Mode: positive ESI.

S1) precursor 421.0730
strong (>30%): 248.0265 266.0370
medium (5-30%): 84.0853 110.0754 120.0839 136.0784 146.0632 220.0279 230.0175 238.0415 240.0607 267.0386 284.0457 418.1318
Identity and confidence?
Formula candidates: C18H17N2O8S+ (71% of fragment height). Observed at 3.1 min.

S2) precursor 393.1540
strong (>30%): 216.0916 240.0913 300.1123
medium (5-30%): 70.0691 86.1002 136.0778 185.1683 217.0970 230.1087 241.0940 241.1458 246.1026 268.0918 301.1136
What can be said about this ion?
Ion C16H21N6O6+, likely [M+H]+ of C16H20N6O6; structure open. This scan alone may not settle the call. Confidence 0.77. Observed at 3.2 min.
Chance of each structure for C16H20N6O6 [M+H]+: COC(=O)NC(C(=O)OC)C(O)Cc1c(C)nc2n(C)c3nc[nH]c3c(=O)n12 0.39; other 0.61
Assigned peaks: 300.1123 = C14H14N5O3+ (loss of C2H7NO3); 268.0918 = C9H12N6O4+•; 246.1026 = C13H14N2O3+•; 240.0913 = C14H12N2O2+•; 216.0916 = C12H12N2O2+•

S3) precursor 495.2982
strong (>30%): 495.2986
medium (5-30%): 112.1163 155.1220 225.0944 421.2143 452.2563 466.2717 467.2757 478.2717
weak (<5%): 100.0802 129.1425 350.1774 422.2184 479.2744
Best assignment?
Ion C28H39N4O4+, likely [M+H]+ of C28H38N4O4; structure open. Class: Macrolactams. Confidence 0.77. Observed at 3.2 min.
Chance of each structure for C28H38N4O4 [M+H]+: O=C1CC2NCCCNCCCCN(CCCN1)C(=O)CCc1ccc(O)c(c1)Oc1ccc2cc1 (in silico) 0.17; other 0.83
Assigned peaks: 495.2986 = C28H39N4O4+ (precursor); 478.2717 = C28H36N3O4+ (loss of NH3); 466.2717 = C27H36N3O4+ (loss of CH3N); 452.2563 = C26H34N3O4+ (loss of C2H5N); 421.2143 = C25H29N2O4+ (loss of C3H10N2); 350.1774 = C22H24NO3+

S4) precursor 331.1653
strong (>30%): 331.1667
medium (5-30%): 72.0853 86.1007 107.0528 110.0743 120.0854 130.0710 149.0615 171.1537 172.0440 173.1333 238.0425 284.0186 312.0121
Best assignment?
Best ion formula, uncertain: C16H24N2NaO4+. Another ion of the same compound would help confirm this. Observed at 3.2 min.

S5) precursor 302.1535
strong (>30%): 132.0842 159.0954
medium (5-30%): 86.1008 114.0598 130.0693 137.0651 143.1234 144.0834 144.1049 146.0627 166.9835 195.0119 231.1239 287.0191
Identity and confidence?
Best ion formula, uncertain: C16H20N3O3+. This scan alone may not settle the call. Much of the strong signal is not assigned to this ion. Observed at 3.2 min.

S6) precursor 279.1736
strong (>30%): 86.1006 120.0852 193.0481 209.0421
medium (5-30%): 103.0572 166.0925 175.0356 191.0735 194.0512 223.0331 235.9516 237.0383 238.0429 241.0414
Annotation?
Best ion formula, uncertain: C15H23N2O3+. This scan alone may not settle the call. Much of the strong signal is not assigned to this ion. Observed at 3.2 min.

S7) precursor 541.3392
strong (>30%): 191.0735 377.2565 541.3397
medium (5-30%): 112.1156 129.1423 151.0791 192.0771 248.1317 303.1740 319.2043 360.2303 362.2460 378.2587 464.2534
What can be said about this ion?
Ion C30H45N4O5+, likely [M+H]+ of C30H44N4O5; structure open. Confidence 0.74. Observed at 3.3 min.
Assigned peaks: 541.3397 = C30H45N4O5+ (precursor); 377.2565 = C20H33N4O3+; 362.2460 = C20H32N3O3+; 360.2303 = C20H30N3O3+; 319.2043 = C18H27N2O3+; 248.1317 = C17H16N2+•; 191.0735 = C14H9N+•

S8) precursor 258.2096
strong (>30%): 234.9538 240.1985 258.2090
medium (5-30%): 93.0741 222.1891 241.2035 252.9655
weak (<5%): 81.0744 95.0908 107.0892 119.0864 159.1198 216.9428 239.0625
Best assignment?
Best ion formula, uncertain: C14H28NO3+. This scan alone may not settle the call. Confidence 0.72. Observed at 3.3 min.
Assigned peaks: 258.2090 = C14H28NO3+ (precursor); 240.1985 = C14H26NO2+ (loss of H2O)

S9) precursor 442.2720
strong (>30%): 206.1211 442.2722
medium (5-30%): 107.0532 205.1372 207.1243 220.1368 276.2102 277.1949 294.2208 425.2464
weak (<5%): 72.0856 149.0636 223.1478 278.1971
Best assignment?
Best ion formula, uncertain: C25H36N3O4+. This scan alone may not settle the call. Much of the strong signal is not assigned to this ion. Observed at 3.4 min.

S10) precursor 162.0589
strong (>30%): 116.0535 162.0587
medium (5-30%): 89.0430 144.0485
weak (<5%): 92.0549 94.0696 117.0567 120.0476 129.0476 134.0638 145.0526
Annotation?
Ion C6H12NO2S+, likely [M+H]+ of C6H11NO2S; structure open. Confidence 0.73. Observed at 3.4 min.
Assigned peaks: 162.0587 = C6H12NO2S+ (precursor); 144.0485 = C6H10NOS+ (loss of H2O); 134.0638 = C5H12NOS+ (loss of CO); 120.0476 = C4H10NOS+ (loss of C2H2O); 116.0535 = C5H10NS+ (loss of CH2O2); 89.0430 = C4H9S+ (loss of C2H3NO2)

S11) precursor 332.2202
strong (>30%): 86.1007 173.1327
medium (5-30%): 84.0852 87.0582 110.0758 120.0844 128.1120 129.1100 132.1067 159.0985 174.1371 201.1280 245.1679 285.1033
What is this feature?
The ion is C15H30N3O5+. This scan alone may not settle the call. Observed at 3.4 min.

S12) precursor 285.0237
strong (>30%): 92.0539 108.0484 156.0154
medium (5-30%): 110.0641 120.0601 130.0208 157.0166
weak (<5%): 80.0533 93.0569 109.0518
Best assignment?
Likely Sulfachloropyridazine, Nc1ccc(S(=O)(=O)Nc2ccc(Cl)nn2)cc1 (C10H9ClN4O2S, [M+H]+). Observed at 3.4 min.

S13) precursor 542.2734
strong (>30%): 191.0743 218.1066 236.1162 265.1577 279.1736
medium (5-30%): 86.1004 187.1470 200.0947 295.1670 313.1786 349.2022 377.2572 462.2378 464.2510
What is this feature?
Ion C25H40N3O10+, likely [M+H]+ of C25H39N3O10; structure open. Confidence 0.78. Observed at 3.4 min.
Chance of each structure for C25H39N3O10 [M+H]+: CC(C)CC(NC(=O)C(NCC(=O)C(O)C(O)C(O)CO)C(C)O)C(=O)NC(Cc1ccccc1)C(=O)O (in silico) 0.11; CCC(C)C(NC(=O)C(NCC(=O)C(O)C(O)C(O)CO)C(C)O)C(=O)NC(Cc1ccccc1)C(=O)O (in silico) 0.07; other 0.82
Assigned peaks: 464.2510 = C21H38NO10+ (loss of C4H2N2); 462.2378 = C21H36NO10+ (loss of C4H4N2); 377.2572 = C19H37O7+; 349.2022 = C20H29O5+; 313.1786 = C15H25N2O5+; 295.1670 = C15H23N2O4+; 279.1736 = C15H23N2O3+; 265.1577 = C14H21N2O3+; 236.1162 = C12H16N2O3+•; 218.1066 = C12H14N2O2+•; 200.0947 = C12H12N2O+•; 191.0743 = C14H9N+•

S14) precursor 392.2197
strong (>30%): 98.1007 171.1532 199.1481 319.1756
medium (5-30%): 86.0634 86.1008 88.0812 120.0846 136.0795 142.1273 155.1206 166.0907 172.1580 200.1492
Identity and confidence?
Best ion formula, uncertain: C20H30N3O5+. This scan alone may not settle the call. Much of the strong signal is not assigned to this ion. Observed at 3.5 min.

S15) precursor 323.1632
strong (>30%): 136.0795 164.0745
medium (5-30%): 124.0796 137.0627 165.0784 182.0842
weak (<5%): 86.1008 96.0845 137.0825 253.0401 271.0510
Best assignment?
The ion is C16H23N2O5+. This scan alone may not settle the call. Much of the strong signal is not assigned to this ion. Observed at 3.5 min.

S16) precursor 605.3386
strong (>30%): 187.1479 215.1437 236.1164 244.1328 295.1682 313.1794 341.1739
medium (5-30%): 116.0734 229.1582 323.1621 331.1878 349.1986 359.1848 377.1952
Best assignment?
Best ion formula, uncertain: C27H49N4O11+. Confidence 0.65. Observed at 3.5 min.
Assigned peaks: 377.1952 = C16H29N2O8+; 359.1848 = C16H27N2O7+; 349.1986 = C15H29N2O7+; 341.1739 = C16H25N2O6+; 331.1878 = C15H27N2O6+; 323.1621 = C16H23N2O5+; 295.1682 = C15H23N2O4+; 236.1164 = C12H16N2O3+•; 229.1582 = C14H19N3+•; 215.1437 = C15H19O+; 187.1479 = C14H19+

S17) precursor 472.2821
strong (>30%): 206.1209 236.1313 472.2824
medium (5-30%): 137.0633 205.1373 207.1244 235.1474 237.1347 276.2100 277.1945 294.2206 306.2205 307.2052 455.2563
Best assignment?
Best ion formula, uncertain: C26H38N3O5+. Confidence 0.64. Observed at 3.5 min.
Chance of each structure for C26H37N3O5 [M+H]+: COc1cc(CCC(=O)NCCCN(CCCCN)C(=O)CCc2ccc(O)cc2)ccc1O (in silico) 0.07; COc1cc(CCC(=O)NCCCCNCCCNC(=O)CCc2ccc(O)cc2)ccc1O (in silico) 0.03; other 0.90
Assigned peaks: 472.2824 = C26H38N3O5+ (precursor); 455.2563 = C26H35N2O5+ (loss of NH3); 277.1945 = C21H25+; 236.1313 = C16H16N2+•

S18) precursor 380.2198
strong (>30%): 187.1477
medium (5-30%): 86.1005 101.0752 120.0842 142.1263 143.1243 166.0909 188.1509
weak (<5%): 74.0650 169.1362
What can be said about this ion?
The ion is C19H30N3O5+. Observed at 3.5 min.

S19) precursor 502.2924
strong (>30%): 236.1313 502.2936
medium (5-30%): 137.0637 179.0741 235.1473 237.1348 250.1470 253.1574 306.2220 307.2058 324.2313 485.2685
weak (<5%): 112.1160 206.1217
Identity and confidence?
Best ion formula, uncertain: C27H40N3O6+. Confidence 0.60. Observed at 3.5 min.
Chance of each structure for C27H39N3O6 [M+H]+: COc1cc(CCC(=O)NCCCN(CCCCN)C(=O)CCc2ccc(O)c(OC)c2)ccc1O (in silico) 0.09; COc1cc(CCC(=O)NCCCCNCCCNC(=O)CCc2ccc(O)c(OC)c2)ccc1O (in silico) 0.04; other 0.87
Assigned peaks: 502.2936 = C27H40N3O6+ (precursor); 485.2685 = C27H37N2O6+ (loss of NH3); 306.2220 = C22H28N+; 253.1574 = C13H21N2O3+; 236.1313 = C16H16N2+•

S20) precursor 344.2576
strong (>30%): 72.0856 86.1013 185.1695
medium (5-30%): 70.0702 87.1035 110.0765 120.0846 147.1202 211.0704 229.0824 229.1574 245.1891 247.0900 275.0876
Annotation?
Ion C17H34N3O4+, likely [M+H]+ of C17H33N3O4; structure open. Much of the strong signal is not assigned to this ion. Observed at 3.5 min.

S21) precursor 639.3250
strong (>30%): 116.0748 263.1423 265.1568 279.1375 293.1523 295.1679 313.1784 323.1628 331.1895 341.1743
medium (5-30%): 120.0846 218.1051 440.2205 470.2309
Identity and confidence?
Best ion formula, uncertain: C30H47N4O11+. Confidence 0.64. Observed at 3.6 min.
Chance of each structure for C30H46N4O11 [M+H]+: CC(C)CC(NC(=O)C(NCC(=O)C(O)C(O)C(O)CO)C(C)O)C(=O)NC(Cc1ccccc1)C(=O)N1CCCC1C(=O)O (in silico) 0.14; other 0.86
Assigned peaks: 331.1895 = C15H27N2O6+; 323.1628 = C16H23N2O5+; 313.1784 = C15H25N2O5+; 295.1679 = C15H23N2O4+; 293.1523 = C15H21N2O4+; 265.1568 = C14H21N2O3+; 218.1051 = C12H14N2O2+•

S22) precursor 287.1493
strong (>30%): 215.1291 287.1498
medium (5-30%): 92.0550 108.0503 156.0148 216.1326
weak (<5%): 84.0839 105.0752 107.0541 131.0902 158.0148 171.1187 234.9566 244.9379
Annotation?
Ion C12H24NaO6+, likely [M+Na]+ of C12H24O6; structure open. Class: Carboxylic acids and derivatives. This scan alone may not settle the call. Confidence 0.84. Observed at 3.6 min.
Chance of each structure for C12H24O6 [M+Na]+: 3-[2-[2-(2-propoxyethoxy)ethoxy]ethoxy]propanoic acid, CCCOCCOCCOCCOCCC(=O)O 0.39; other 0.61
Assigned peaks: 287.1498 = C12H24NaO6+ (precursor); 215.1291 = C11H19O4+ (loss of CH5NaO2)

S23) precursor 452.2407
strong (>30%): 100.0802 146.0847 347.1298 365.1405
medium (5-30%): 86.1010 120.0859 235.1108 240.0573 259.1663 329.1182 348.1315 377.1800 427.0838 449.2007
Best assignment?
The ion is C22H34N3O7+. This scan alone may not settle the call. Much of the strong signal is not assigned to this ion. Observed at 3.6 min.

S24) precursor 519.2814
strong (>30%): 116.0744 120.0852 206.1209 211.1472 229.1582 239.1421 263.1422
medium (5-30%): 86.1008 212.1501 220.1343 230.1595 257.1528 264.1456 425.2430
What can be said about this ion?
Ion C26H39N4O7+, likely [M+H]+ of C26H38N4O7; structure open. Observed at 3.6 min.

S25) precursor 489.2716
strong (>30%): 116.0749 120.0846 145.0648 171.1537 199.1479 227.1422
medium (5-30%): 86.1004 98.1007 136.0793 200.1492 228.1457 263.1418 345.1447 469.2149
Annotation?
Best ion formula, uncertain: C25H37N4O6+. Confidence 0.64. Observed at 3.7 min.
Assigned peaks: 345.1447 = C18H21N2O5+; 263.1418 = C14H19N2O3+; 227.1422 = C14H17N3+•; 199.1479 = C15H19+; 145.0648 = C10H9O+

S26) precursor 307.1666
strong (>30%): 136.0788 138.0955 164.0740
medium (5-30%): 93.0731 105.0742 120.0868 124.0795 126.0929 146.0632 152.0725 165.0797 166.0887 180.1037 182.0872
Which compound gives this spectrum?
The ion is C16H23N2O4+. This scan alone may not settle the call. Much of the strong signal is not assigned to this ion. Observed at 3.7 min.

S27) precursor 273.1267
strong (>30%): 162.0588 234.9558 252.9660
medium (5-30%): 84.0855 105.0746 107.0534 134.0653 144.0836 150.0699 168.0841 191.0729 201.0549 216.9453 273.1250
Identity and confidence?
Best ion formula, uncertain: C15H17N2O3+. This spectrum alone may not be enough to confirm it. Much of the strong signal is not assigned to this ion. Observed at 3.7 min.

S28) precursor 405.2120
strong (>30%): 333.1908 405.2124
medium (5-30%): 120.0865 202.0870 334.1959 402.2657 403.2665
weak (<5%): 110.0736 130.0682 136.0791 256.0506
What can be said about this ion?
Ion C17H34NaO9+, likely [M+Na]+ of C17H34O9; structure open. Confidence 0.82. Observed at 3.7 min.
Chance of each structure for C17H34O9 [M+Na]+: CCOCCOCCOCCOCCOCCOCCOCCC(=O)O 0.24; other 0.76

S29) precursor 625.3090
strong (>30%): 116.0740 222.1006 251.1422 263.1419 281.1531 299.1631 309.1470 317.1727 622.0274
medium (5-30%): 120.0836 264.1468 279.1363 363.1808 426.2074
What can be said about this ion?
Best ion formula, uncertain: C29H45N4O11+. This scan alone may not settle the call. Confidence 0.73. Observed at 3.7 min.
Assigned peaks: 363.1808 = C20H27O6+; 317.1727 = C14H25N2O6+; 309.1470 = C15H21N2O5+; 299.1631 = C14H23N2O5+; 279.1363 = C14H19N2O4+; 263.1419 = C14H19N2O3+; 251.1422 = C16H17N3+•; 222.1006 = C11H14N2O3+•

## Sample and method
Species: Mus musculus
Acquired on: impact
This injection: infection phase: post; health: Chagas disease (infected); material: feces; time: day 21 post-infection; latitude and longitude as deposited: 32.84 N, 117.26 W; treatment: Trypanosoma cruzi infection (CL+Luc); method: LC-MS C18 positive ESI, maXis Impact; extract: 50% methanol
Repository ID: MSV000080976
